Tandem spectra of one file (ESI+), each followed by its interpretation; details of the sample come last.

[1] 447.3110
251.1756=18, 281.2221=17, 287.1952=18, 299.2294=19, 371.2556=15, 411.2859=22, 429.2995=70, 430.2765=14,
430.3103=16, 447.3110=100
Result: Ion formula probably C27H43O5+. Retention time: 263 s.

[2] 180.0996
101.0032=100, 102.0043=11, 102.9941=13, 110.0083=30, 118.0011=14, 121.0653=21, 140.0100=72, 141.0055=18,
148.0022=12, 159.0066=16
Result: Ion formula probably C10H14NO2+. This scan alone may not settle the call. Some main peaks are unassigned, so the spectrum may be mixed. Retention time: 53 s.

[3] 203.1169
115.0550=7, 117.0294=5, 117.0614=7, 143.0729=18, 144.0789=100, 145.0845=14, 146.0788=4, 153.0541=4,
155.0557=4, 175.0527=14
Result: Tentative formulas, best first: C12H15N2O+ (48% of fragment height). Top candidate: [M+H]+ of C12H14N2O. If C12H15N2O+: peaks explained: 144.0789 C10H10N+, 115.0550 C9H7+. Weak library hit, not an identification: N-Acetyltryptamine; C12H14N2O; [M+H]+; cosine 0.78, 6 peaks. Retention time: 235 s.

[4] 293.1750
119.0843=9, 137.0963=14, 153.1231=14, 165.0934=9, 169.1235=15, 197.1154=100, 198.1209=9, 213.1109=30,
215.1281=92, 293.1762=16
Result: Mass differences fit C6H6 to 215.1281. Tentative formulas, best first: C17H25O4+ (60% of fragment height). Top candidate: [M+H]+ of C17H24O4. If C17H25O4+: assigned ions: 215.1281 C11H19O4+, 213.1109 C11H17O4+, 197.1154 C11H17O3+, 169.1235 C10H17O2+, 137.0963 C9H13O+, 119.0843 C9H11+. Retention time: 247 s.

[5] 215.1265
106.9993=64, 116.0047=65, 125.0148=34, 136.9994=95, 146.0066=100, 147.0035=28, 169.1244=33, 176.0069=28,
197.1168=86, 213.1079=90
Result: Ion formula probably C11H19O4+. This scan alone may not settle the call. Some main peaks are unassigned, so the spectrum may be mixed. Retention time: 248 s.

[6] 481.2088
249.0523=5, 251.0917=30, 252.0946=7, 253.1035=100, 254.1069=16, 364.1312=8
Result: Tentative formulas, best first: C24H33O10+ (100% of fragment height). Retention time: 193 s.

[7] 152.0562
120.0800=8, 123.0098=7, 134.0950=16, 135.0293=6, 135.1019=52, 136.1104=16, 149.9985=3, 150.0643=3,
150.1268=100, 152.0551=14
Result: Ion formula C5H6N5O+; adduct and structure open. Some main peaks are unassigned, so the spectrum may be mixed. Retention time: 45 s.

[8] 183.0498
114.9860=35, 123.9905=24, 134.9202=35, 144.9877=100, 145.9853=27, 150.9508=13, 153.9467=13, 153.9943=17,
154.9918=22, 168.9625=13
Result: Likely calcium adduct ion: CaC8H15S+. Retention time: 51 s.

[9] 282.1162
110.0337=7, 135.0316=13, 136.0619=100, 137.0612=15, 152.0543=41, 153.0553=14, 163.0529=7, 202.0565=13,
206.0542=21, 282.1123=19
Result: Ion C11H16N5O4+, likely [M+H]+ of C11H15N5O4; structure open. This scan alone may not settle the call. Retention time: 46 s.
Assigned peaks: 110.0337 C4H4N3O+ loss of C7H12N2O3; 136.0619 C5H6N5+ loss of C6H10O4; 137.0612 C8H9O2+ loss of C3H7N5O2; 202.0565 C5H8N5O4+ loss of C6H8; 206.0542 C9H8N3O3+ loss of C2H8N2O

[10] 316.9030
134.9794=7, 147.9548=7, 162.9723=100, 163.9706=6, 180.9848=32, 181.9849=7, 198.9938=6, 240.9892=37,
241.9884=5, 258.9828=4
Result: Likely inorganic or metal-containing ion. Retention time: 632 s.

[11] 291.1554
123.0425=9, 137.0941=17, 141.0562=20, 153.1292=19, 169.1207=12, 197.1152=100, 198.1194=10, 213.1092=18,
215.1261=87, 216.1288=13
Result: Mass differences fit C6H6 to 213.1092. Retention time: 243 s.

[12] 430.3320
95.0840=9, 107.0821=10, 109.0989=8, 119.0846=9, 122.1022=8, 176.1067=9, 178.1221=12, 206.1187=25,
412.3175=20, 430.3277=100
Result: Ion formula probably C27H44NO3+. Retention time: 461 s.
Assigned peaks: 95.0840 C7H11+; 119.0846 C9H11+; 176.1067 C11H14NO+; 178.1221 C11H16NO+; 206.1187 C12H16NO2+; 412.3175 C27H42NO2+ loss of H2O; 430.3277 C27H44NO3+ precursor

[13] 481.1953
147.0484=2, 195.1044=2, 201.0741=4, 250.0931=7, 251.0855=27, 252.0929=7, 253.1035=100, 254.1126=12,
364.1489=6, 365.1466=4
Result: Tentative formulas, best first: C26H29N2O7+ (96% of fragment height). Retention time: 206 s.

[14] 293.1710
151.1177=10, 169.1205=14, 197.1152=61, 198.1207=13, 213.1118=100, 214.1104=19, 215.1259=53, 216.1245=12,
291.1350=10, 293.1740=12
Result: Mass differences fit C6H6 to 215.1259. Tentative formulas, best first: C12H25N2O6+ (53% of fragment height). Retention time: 248 s.

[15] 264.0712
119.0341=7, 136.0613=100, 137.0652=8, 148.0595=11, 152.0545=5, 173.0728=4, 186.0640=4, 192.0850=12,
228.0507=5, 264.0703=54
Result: Unknown. Retention time: 44 s.

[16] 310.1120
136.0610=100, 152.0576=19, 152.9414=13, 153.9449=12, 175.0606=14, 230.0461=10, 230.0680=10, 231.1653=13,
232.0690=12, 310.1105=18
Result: Ion formula probably C12H16N5O5+. Retention time: 45 s.
Candidates for C12H15N5O5 [M+H]+, with the chance of each: CC(=O)OC1C(O)C(CO)OC1n1cnc2c(N)ncnc21, p=0.22; CC(=O)OCC1OC(n2cnc3c(N)ncnc32)C(O)C1O, p=0.14; CCOC(=O)C1OC(n2cnc3c(N)ncnc32)C(O)C1O, p=0.05; something else, p=0.59
Assigned peaks: 152.0576 C5H6N5O+ loss of C7H10O4; 230.0680 C10H8N5O2+ loss of C2H8O3; 232.0690 C6H10N5O5+ loss of C6H6

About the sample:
Source given for the study: Fungi
Instrument: maXis
Study design: A collection of fungal isolates from varied environments profiled by LC-MS on a maXis instrument for the GNPS platform.
Sample metadata: method: maXis
Data set: Fungi Collection
